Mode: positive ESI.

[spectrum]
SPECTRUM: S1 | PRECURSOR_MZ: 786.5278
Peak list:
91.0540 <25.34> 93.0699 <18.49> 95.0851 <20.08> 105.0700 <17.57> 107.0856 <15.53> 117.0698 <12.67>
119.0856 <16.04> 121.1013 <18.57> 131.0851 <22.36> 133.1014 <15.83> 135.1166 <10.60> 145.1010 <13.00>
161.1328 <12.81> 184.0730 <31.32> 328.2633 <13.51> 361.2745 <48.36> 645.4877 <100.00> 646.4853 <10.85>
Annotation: By mass alone: 145.1010 C11H13+, 135.1166 C10H15+, 133.1014 C10H13+, 131.0851 C10H11+, 121.1013 C9H13+, 119.0856 C9H11+, 117.0698 C9H9+, 107.0856 C8H11+, 105.0700 C8H9+, 95.0851 C7H11+, 93.0699 C7H9+, 91.0540 C7H7+. Commonly read as 91.0540 (benzyl or tropylium), though other structures fit. The spectrum may be mixed. RT = 7.8 min CE 30.

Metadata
Source: Caenorhabditis elegans
Mass spectrometer: Thermo Orbitrap ID-X Tribrid
Time: day 1 adult
Method: positive mode lipidomics, C18
Material: whole worms (day 1 adults)
Genotype: osm-8(dr170) mutant
Medium: NGM plates with OP50, 51 mM NaCl
Run details: sample source: C.Elegans tissue
Dataset: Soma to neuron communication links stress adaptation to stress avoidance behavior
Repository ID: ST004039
